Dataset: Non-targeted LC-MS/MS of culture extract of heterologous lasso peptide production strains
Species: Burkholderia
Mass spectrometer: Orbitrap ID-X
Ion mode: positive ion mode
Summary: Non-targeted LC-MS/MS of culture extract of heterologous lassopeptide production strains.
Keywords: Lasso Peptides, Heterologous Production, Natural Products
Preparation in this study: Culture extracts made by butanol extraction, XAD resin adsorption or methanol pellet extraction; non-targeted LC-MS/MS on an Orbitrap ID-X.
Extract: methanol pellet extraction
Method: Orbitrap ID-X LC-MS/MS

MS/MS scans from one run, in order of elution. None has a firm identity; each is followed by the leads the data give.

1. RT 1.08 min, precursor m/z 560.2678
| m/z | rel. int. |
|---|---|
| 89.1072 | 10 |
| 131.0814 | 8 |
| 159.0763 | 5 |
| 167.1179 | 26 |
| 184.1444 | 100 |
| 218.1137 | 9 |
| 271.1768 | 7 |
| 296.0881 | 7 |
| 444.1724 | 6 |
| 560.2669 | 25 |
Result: Tentative composition C22H38N7O10+. Confidence 0.79.
Assigned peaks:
560.2669 = C22H38N7O10+ precursor
444.1724 = C17H26N5O9+
271.1768 = C12H23N4O3+
218.1137 = C8H16N3O4+
184.1444 = C9H18N3O+
167.1179 = C9H15N2O+
159.0763 = C6H11N2O3+
131.0814 = C5H11N2O2+
89.1072 = C4H13N2+

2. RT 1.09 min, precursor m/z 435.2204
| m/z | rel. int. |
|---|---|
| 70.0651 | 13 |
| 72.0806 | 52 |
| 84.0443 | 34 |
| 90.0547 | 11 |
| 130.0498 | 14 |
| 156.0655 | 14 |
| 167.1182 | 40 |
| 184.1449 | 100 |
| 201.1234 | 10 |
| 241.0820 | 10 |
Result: Fragments with one fitting formula: 167.1182 C9H15N2O+, 156.0655 C7H10NO3+, 130.0498 C5H8NO3+, 90.0547 C3H8NO2+, 84.0443 C4H6NO+, 72.0806 C4H10N+, 70.0651 C4H8N+. Often a marker: 84.0443 (glutamate or glutamine fragment); isomers are possible. Tentative formulas, best first: C16H31N6O8+ 0.16.

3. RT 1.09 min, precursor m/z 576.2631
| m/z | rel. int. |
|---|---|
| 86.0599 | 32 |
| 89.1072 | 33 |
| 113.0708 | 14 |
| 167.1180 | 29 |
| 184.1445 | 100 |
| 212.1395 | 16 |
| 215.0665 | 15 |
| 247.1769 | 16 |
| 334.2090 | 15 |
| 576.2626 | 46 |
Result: C22H38N7O11+; most likely C22H37N7O11 as [M+H]+. No structure assigned. This scan alone may not settle the call. Confidence 0.78.
Assigned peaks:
576.2626 = C22H38N7O11+ precursor
334.2090 = C13H28N5O5+
247.1769 = C10H23N4O3+
212.1395 = C10H18N3O2+
184.1445 = C9H18N3O+
167.1180 = C9H15N2O+
113.0708 = C5H9N2O+
89.1072 = C4H13N2+
86.0599 = C4H8NO+

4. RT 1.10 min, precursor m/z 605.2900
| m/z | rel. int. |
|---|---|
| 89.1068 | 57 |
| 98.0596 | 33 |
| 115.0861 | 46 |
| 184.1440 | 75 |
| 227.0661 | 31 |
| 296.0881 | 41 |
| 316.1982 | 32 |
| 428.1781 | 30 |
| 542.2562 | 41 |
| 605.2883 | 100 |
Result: Tentative composition C23H41N8O11+. This scan alone may not settle the call. Confidence 0.69.
Assigned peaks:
605.2883 = C23H41N8O11+ precursor
542.2562 = C22H36N7O9+ loss of CH5NO2
428.1781 = C17H26N5O8+
316.1982 = C13H26N5O4+
227.0661 = C9H11N2O5+
184.1440 = C9H18N3O+
115.0861 = C5H11N2O+
98.0596 = C5H8NO+
89.1068 = C4H13N2+

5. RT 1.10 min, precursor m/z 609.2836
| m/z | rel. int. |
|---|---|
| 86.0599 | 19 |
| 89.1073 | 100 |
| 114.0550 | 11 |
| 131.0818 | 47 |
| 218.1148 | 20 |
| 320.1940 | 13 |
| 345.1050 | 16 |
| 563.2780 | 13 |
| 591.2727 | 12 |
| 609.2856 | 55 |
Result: Mass differences fit H2O to 591.2727, CH2O2 to 563.2780. Fragments with one fitting formula: 131.0818 C5H11N2O2+, 114.0550 C5H8NO2+, 89.1073 C4H13N2+, 86.0599 C4H8NO+.

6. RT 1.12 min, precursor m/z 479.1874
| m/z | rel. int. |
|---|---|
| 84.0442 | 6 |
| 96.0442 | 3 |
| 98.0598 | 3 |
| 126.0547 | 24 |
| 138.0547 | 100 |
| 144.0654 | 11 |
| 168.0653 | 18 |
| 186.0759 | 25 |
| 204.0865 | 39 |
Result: Likely (NAG)(NAM)-None, CC(=O)NC1C(OC2C(CO)OC(O)C(NC(C)=O)C2OC(C)C(=O)O)OC(CO)C(O)C1O or a close isomer (C19H32N2O13, [M+H-H2O]+). Likely class: Organooxygen compounds. Confidence 0.82.
Possible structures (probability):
(NAG)(NAM)-None, CC(=O)NC1C(OC2C(CO)OC(O)C(NC(C)=O)C2OC(C)C(=O)O)OC(CO)C(O)C1O as [M+H-H2O]+ 48%
(NAG)(anNAM)-None, CC(=O)NC1C(OC2C3COC(O3)C(NC(C)=O)C2OC(C)C(=O)O)OC(CO)C(O)C1O as [M+H]+ 7%
beta-MurNAc-(1->4)-GlcpNAc, CC(=O)NC1C(O)OC(CO)C(OC2OC(CO)C(O)C(OC(C)C(=O)O)C2NC(C)=O)C1O as [M+H-H2O]+ 7%
CC(=O)NC1C(OC(=O)C(C)OC2C(O)C(CO)OC(O)C2NC(C)=O)OC(CO)C(O)C1O as [M+H-H2O]+ 3%
none of these 35%
Assigned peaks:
204.0865 = C8H14NO5+
186.0759 = C8H12NO4+
168.0653 = C8H10NO3+
144.0654 = C6H10NO3+
138.0547 = C7H8NO2+
126.0547 = C6H8NO2+
84.0442 = C4H6NO+

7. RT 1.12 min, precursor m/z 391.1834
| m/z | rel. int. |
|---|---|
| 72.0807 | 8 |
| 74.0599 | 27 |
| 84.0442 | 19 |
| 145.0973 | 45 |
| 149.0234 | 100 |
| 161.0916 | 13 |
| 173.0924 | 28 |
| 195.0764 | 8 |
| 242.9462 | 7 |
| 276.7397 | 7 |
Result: C15H27N4O8+; most likely C15H26N4O8 as [M+H]+. No structure assigned. This scan alone may not settle the call. Confidence 0.92.
Assigned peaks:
195.0764 = C9H11N2O3+
173.0924 = C7H13N2O3+
161.0916 = C6H13N2O3+
149.0234 = C8H5O3+
145.0973 = C6H13N2O2+
84.0442 = C4H6NO+
74.0599 = C3H8NO+
72.0807 = C4H10N+

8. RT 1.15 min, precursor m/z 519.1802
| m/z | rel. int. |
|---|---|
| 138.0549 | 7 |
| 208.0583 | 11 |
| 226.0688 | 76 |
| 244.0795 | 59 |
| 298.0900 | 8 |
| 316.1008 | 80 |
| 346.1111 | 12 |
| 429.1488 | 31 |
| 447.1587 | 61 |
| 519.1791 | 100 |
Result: [M+Na]+ of C19H32N2O13, probably (NAG)(NAM)-None, CC(=O)NC1C(OC2C(CO)OC(O)C(NC(C)=O)C2OC(C)C(=O)O)OC(CO)C(O)C1O. Likely class: Organooxygen compounds. Confidence 0.75.
Possible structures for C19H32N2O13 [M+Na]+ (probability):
(NAG)(NAM)-None, CC(=O)NC1C(OC2C(CO)OC(O)C(NC(C)=O)C2OC(C)C(=O)O)OC(CO)C(O)C1O 75%
CC(=O)NC(C=O)C(OC(C)C(=O)O)C(OC1OC(CO)C(O)C(O)C1NC(C)=O)C(O)CO 10%
beta-MurNAc-(1->4)-GlcpNAc, CC(=O)NC1C(O)OC(CO)C(OC2OC(CO)C(O)C(OC(C)C(=O)O)C2NC(C)=O)C1O 3%
none of these 12%
Assigned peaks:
519.1791 = C19H32N2NaO13+ precursor
447.1587 = C16H28N2NaO11+ loss of C3H4O2
346.1111 = C12H21NNaO9+
316.1008 = C11H19NNaO8+
298.0900 = C11H17NNaO7+
244.0795 = C8H15NNaO6+
226.0688 = C8H13NNaO5+
208.0583 = C8H11NNaO4+
138.0549 = C7H8NO2+

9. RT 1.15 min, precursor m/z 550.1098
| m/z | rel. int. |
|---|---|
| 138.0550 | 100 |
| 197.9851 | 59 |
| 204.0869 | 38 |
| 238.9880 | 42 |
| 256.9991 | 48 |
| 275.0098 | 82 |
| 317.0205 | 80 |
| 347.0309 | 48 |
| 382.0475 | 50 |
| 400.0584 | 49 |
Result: Mass differences fit C8H13NO5 to 347.0309. Fragments with one fitting formula: 138.0550 C7H8NO2+.

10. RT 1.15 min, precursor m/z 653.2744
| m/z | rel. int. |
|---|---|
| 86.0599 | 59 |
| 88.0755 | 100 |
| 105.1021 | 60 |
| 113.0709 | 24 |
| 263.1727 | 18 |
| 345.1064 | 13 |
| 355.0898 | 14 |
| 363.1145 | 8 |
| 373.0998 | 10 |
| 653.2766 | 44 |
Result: Fragments with one fitting formula: 113.0709 C5H9N2O+, 105.1021 C4H13N2O+, 88.0755 C4H10NO+, 86.0599 C4H8NO+.

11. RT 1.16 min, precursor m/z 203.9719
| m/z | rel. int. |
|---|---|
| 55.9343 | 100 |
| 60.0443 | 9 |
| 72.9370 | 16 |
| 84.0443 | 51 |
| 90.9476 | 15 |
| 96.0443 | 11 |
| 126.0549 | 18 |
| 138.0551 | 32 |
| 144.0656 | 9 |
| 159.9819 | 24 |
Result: Reads as inorganic or metal-containing ion. This scan alone may not settle the call. Confidence 0.78.

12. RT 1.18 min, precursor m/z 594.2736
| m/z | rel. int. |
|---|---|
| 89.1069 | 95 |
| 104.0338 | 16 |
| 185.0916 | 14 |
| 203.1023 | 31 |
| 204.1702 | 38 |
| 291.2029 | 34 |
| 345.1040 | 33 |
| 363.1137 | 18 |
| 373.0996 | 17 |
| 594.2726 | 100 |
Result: Fragments with one fitting formula: 104.0338 C3H6NO3+, 89.1069 C4H13N2+.

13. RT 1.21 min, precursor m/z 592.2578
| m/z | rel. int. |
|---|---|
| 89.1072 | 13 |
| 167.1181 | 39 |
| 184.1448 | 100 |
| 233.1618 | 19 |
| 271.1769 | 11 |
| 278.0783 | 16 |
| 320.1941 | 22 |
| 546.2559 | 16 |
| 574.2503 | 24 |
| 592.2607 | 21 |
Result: Fragments with one fitting formula: 167.1181 C9H15N2O+, 89.1072 C4H13N2+.

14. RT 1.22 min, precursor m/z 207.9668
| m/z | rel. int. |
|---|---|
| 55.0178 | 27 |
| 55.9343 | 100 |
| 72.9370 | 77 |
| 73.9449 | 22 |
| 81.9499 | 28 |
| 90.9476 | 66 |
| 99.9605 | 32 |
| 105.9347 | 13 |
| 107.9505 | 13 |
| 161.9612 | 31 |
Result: Reads as inorganic or metal-containing ion. Confidence 0.80.

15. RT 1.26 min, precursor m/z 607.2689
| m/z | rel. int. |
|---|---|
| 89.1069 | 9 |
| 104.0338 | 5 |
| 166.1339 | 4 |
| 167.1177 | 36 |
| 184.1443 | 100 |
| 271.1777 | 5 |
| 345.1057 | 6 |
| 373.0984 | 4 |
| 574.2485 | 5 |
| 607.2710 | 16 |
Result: Fragments with one fitting formula: 167.1177 C9H15N2O+, 104.0338 C3H6NO3+, 89.1069 C4H13N2+.
